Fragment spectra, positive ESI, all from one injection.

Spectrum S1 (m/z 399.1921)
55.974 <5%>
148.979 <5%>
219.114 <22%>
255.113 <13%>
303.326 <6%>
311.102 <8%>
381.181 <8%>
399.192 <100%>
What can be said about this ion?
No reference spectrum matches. Formula candidates: C22H27N2O5+, score 0.37. tR 3.0 min.

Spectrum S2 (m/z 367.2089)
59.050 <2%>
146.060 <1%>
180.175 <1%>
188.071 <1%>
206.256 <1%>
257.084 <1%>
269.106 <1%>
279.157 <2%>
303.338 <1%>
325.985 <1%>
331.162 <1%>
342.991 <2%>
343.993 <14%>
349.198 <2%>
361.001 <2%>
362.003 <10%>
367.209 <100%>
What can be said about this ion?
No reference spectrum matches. Formula: undetermined. Losses from the precursor: H2O to 349.198. By mass alone: 146.060 C9H8NO+. tR 3.0 min.

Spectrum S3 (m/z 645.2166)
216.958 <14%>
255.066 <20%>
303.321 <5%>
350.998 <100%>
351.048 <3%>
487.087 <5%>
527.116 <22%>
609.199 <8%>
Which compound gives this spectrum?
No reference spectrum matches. Formula candidates: C34H36F2KN2O6+, score 0.09. tR 3.3 min.

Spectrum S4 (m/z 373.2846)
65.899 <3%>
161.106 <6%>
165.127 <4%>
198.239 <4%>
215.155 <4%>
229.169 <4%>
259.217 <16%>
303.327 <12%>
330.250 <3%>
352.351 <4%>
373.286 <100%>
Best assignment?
Best ion formula, uncertain: C23H37N2O2+. tR 4.5 min.

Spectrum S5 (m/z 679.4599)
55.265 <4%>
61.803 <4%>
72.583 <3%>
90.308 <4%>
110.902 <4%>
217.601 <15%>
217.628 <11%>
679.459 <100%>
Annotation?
Ion formula C33H68NaO12+; adduct and structure open. This ion alone may not settle the call. tR 4.6 min.

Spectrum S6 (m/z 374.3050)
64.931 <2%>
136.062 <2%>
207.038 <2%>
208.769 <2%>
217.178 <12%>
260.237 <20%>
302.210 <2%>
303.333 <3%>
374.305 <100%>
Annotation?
Best ion formula, uncertain: C24H40NO2+. Confidence 0.56. tR 4.8 min.
Peak formulas, by exact mass: m/z 260.237 C18H30N+; m/z 374.305 C24H40NO2+ (precursor)

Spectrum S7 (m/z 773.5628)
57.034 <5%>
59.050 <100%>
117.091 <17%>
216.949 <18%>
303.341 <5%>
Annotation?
[M+H]+ of C39H80O14, probably CC(O)COC(C)COC(C)COC(C)COC(C)COC(C)COC(C)COC(C)COC(C)COC(C)COC(C)COC(C)COC(C)CO. Class: Organooxygen compounds. Confidence 0.76. tR 4.8 min.
Structure candidates for C39H80O14 [M+H]+, most likely first: 0.76 CC(O)COC(C)COC(C)COC(C)COC(C)COC(C)COC(C)COC(C)COC(C)COC(C)COC(C)COC(C)COC(C)CO; 0.24 other
Peak formulas, by exact mass: m/z 57.034 C3H5O+; m/z 59.050 C3H7O+; m/z 117.091 C6H13O2+

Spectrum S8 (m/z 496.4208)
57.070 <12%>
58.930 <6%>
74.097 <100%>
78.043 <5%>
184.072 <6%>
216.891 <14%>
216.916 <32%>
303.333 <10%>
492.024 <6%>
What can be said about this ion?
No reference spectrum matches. Formula: undetermined. By mass alone: 74.097 C4H12N+, 57.070 C4H9+. tR 4.9 min.

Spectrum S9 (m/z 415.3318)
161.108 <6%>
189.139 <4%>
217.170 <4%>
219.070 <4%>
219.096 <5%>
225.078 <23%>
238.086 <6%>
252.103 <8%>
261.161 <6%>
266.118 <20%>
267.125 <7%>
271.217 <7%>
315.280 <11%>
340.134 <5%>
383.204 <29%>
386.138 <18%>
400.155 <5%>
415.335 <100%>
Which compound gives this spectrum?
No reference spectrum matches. Formula: undetermined. By mass alone: 161.108 C10H13N2+. tR 5.0 min.

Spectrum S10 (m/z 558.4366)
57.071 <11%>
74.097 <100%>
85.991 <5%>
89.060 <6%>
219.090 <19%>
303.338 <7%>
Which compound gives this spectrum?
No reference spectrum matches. Formula candidates: C31H60NO7+, score 0.59. Under C31H60NO7+: fragments: 74.097 C4H12N+, 57.071 C4H9+. tR 5.3 min.

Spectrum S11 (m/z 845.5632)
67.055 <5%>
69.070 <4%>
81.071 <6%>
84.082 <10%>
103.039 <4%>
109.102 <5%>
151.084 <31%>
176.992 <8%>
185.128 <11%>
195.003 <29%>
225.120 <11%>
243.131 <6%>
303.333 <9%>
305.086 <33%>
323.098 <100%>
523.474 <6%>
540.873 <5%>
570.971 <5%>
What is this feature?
C42H83N2NaO11P+; most likely C42H83N2O11P as [M+Na]+. No structure assigned. tR 5.3 min.

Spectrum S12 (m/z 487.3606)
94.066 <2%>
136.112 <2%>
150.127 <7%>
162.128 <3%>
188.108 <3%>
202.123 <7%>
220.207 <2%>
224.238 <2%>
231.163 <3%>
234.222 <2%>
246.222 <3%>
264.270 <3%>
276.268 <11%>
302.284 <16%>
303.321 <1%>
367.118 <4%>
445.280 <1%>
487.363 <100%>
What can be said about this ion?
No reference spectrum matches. Formula: undetermined. By mass alone: 162.128 C11H16N+, 136.112 C9H14N+. tR 5.4 min.

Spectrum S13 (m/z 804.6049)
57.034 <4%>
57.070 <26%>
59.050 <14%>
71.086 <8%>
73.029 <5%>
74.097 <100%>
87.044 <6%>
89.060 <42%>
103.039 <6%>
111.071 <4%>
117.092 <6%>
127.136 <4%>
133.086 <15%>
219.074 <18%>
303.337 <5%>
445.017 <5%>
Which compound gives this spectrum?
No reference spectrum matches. Formula: undetermined. By mass alone: 133.086 C6H13O3+, 117.092 C6H13O2+, 103.039 C4H7O3+, 89.060 C4H9O2+, 87.044 C4H7O2+, 74.097 C4H12N+, 71.086 C5H11+, 57.070 C4H9+. Often a marker: 89.060 (polyethylene glycol unit); isomers are possible. tR 5.5 min.

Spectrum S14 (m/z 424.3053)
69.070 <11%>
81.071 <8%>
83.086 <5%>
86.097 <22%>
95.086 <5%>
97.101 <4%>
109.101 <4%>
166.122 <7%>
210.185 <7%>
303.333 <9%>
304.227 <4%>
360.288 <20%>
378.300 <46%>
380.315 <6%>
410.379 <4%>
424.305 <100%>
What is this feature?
C24H42NO5+; most likely C24H41NO5 as [M+H]+. No structure assigned. Confidence 0.72. tR 5.7 min.
Peak formulas, by exact mass: m/z 69.070 C5H9+; m/z 81.071 C6H9+; m/z 83.086 C6H11+; m/z 86.097 C5H12N+; m/z 95.086 C7H11+; m/z 97.101 C7H13+; m/z 109.101 C8H13+; m/z 166.122 C10H16NO+; m/z 424.305 C24H42NO5+ (precursor)

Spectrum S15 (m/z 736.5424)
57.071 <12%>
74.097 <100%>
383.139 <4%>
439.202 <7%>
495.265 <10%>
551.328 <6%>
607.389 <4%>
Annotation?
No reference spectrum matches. Formula: undetermined. By mass alone: 74.097 C4H12N+, 57.071 C4H9+. tR 5.8 min.

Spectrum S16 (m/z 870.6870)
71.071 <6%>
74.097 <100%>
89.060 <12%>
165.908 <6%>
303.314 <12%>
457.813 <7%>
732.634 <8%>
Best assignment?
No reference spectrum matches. Formula: undetermined. By mass alone: 89.060 C4H9O2+, 74.097 C4H12N+. tR 5.8 min.

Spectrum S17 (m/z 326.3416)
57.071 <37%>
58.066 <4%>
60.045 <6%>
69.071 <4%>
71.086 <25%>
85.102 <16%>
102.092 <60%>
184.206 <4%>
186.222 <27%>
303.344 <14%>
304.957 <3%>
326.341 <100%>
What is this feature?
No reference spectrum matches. Formula: undetermined. By mass alone: 102.092 C5H12NO+, 85.102 C6H13+, 71.086 C5H11+, 69.071 C5H9+, 60.045 C2H6NO+. tR 6.1 min.

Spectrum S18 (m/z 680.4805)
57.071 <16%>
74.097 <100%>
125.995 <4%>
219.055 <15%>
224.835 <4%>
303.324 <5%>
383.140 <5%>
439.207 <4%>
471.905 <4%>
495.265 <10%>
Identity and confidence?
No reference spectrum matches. Formula: undetermined. By mass alone: 74.097 C4H12N+, 57.071 C4H9+. tR 6.7 min.

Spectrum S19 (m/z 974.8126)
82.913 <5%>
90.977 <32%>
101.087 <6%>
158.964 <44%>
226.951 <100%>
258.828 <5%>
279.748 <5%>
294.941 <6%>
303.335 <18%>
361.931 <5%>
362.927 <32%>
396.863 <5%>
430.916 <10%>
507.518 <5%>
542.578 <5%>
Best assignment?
Probably not a sample metabolite as such: salt cluster ion, C14H10O24F6Na13+. Confidence 0.88. tR 7.6 min.

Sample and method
Organism: Staphylococcus
Acquired on: Q Exactive HF
Preparation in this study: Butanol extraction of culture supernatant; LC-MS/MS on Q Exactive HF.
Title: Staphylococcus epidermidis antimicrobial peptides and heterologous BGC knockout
Tags: Antimicrobial Peptides, Non-targeted Metabolomics
